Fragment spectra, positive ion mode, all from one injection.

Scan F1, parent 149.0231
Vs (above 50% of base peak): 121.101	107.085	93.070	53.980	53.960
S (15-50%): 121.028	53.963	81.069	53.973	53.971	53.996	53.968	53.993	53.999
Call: Ion formula probably C8H5O3+. This scan alone may not settle the call. Much of the strong signal is not assigned to this ion. Elutes at 7.2 min.

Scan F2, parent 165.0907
Vs (above 50% of base peak): 137.096 [C9H13O+ (CO lost)]
S (15-50%): 109.101 [C8H13+ (C2O2 lost)]
M (4-15%): 119.085 [C9H11+ (CH2O2 lost)]	147.080 [C10H11O+ (H2O lost)]	53.960	53.957	53.968	53.994	53.948	53.971	53.946	123.043 [C7H7O2+ (C3H6 lost)]	53.954	54.006
Call: Likely formula C10H12O2 ([M+H]+, ion C10H13O2+). Elutes at 7.0 min.

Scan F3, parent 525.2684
Vs (above 50% of base peak): 507.256 [C27H39O9+ (H2O lost)]
S (15-50%): 341.380	331.226 [C21H31O3+]	489.246 [C27H37O8+ (2 H2O lost)]	467.246	349.236 [C21H33O4+]	343.284
M (4-15%): 352.971	409.362	270.243	474.931	262.827	192.816	172.958
Call: Ion formula probably C27H41O10+. This scan alone may not settle the call. Elutes at 7.0 min.
Structure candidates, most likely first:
CC12CC(=O)C3C(CCC4CC(O)CCC43C)C1CCC2C(=O)COC1OC(C(=O)O)C(O)C(O)C1O as [M+H]+, p=0.11
Cortolone-3-glucuronide, CC12CC(OC3OC(C(=O)O)C(O)C(O)C3O)CCC1CCC1C2C(=O)CC2(C)C1CCC2(O)C(O)CO as [M+H-H2O]+, p=0.06
something else, p=0.83

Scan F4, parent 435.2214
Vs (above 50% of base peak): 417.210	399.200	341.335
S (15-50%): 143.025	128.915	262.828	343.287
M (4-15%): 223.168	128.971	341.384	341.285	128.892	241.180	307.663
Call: Losses from the precursor: H2O to 417.210, 2 H2O to 399.200. Elutes at 7.2 min.

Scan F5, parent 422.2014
Vs (above 50% of base peak): 229.143 [C12H21O4+]	211.132 [C12H19O3+]	193.122 [C12H17O2+]
S (15-50%): 387.164 [C18H27O9+ (H2O + NH3 lost)]
M (4-15%): 341.376	353.170	175.111 [C12H15O+]	192.771	133.100 [C10H13+]	173.054	343.290	128.934	128.892
W (below 4%): 128.869
Call: Likely formula C18H28O10 ([M+NH4]+, ion C18H32NO10+). Elutes at 7.1 min.

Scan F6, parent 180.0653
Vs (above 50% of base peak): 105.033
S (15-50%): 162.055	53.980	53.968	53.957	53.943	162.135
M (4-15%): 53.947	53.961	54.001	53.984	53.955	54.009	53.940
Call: [M+H]+ of C9H9NO3; best candidate, uncertain: Hippuric acid, O=C(O)CNC(=O)c1ccccc1. Much of the strong signal is not assigned to this ion. Elutes at 7.2 min.

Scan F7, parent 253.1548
Vs (above 50% of base peak): 148.111 [C10H14N+]	235.132	211.143 [C11H19N2O2+ (C2H2O lost)]
S (15-50%): 235.169	217.122
M (4-15%): 171.116	207.138	197.131	183.116	128.888	159.116 [C12H15+ (CH6N2O3 lost)]	157.101 [C12H13+ (CH8N2O3 lost)]	120.105	128.930
Call: Ion formula probably C13H21N2O3+. This scan alone may not settle the call. Elutes at 6.7 min.

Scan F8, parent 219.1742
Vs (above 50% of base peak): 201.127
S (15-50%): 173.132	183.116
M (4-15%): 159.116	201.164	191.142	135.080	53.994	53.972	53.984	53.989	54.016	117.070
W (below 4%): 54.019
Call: Likely formula C15H22O ([M+H]+, ion C15H23O+). Much of the strong signal is not assigned to this ion. Elutes at 7.0 min.

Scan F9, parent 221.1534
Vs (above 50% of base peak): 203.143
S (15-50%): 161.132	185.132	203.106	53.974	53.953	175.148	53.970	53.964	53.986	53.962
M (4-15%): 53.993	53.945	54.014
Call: Composition C14H21O2+; not identified further. Much of the strong signal is not assigned to this ion. Elutes at 7.2 min.

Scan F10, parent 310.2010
Vs (above 50% of base peak): 251.127 [C14H19O4+ (C3H9N lost)]	167.106 [C10H15O2+]
S (15-50%): 149.095 [C10H13O+]
M (4-15%): 143.034 [C6H7O4+]	262.833	191.769	128.978	121.101 [C9H13+]	128.905	128.862	128.939
W (below 4%): 128.926	128.962	129.019
Call: Ion formula probably C17H28NO4+. This scan alone may not settle the call. Elutes at 6.9 min.

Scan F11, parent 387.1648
Vs (above 50% of base peak): 193.122 [C12H17O2+]	211.132 [C12H19O3+]	369.154 [C18H25O8+ (H2O lost)]	351.143 [C18H23O7+ (2 H2O lost)]
S (15-50%): 341.398	229.144
M (4-15%): 341.356	133.100	129.003 [CH5O7+]	262.833	128.898	128.917	343.288	128.941
Call: Likely formula C18H26O9 ([M+H]+, ion C18H27O9+). Elutes at 7.1 min.

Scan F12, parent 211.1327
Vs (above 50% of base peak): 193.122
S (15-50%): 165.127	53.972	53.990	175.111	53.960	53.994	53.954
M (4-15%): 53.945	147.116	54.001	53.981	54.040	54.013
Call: Likely formula C12H18O3 ([M+H]+, ion C12H19O3+). Much of the strong signal is not assigned to this ion. Elutes at 7.0 min.

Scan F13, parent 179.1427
Vs (above 50% of base peak): 161.132 [C12H17+ (H2O lost)]
S (15-50%): 119.085 [C9H11+ (C3H8O lost)]
M (4-15%): 133.101 [C10H13+ (C2H6O lost)]	121.101 [C9H13+ (C3H6O lost)]	53.982	53.972	53.963	53.950	105.070 [C8H9+ (C4H10O lost)]	53.952	53.985	53.958	54.005	161.096
Call: Likely formula C12H18O ([M+H]+, ion C12H19O+). Elutes at 7.1 min.

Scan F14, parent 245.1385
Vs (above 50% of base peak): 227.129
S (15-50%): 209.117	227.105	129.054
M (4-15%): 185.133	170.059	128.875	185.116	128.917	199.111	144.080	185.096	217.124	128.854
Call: Composition C12H21O5+; not identified further. This ion alone may not settle the call. Elutes at 6.8 min.

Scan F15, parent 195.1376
Vs (above 50% of base peak): 177.127 [C12H17O+ (H2O lost)]
S (15-50%): 135.116 [C10H15+ (C2H4O2 lost)]	159.116 [C12H15+ (2 H2O lost)]
M (4-15%): 149.132 [C11H17+ (CH2O2 lost)]	81.069 [C6H9+]	53.941	163.075	53.953	53.982	53.958	53.963	53.975	135.080 [C9H11O+ (C3H8O lost)]	133.101 [C10H13+ (C2H6O2 lost)]
Call: Likely formula C12H18O2 ([M+H]+, ion C12H19O2+). Elutes at 6.8 min.

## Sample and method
Organism or sample type: Homo sapiens
Acquired on: LTQ Orbitrap
Method: positive ionization, DDA, LTQ Orbitrap
Treatment: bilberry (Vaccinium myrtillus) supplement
Time: 24 h
Material: urine
Dataset: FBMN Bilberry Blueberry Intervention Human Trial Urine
Keywords: Metabolomics, Clinical trial, Human Urine, High Resolution LC-MS
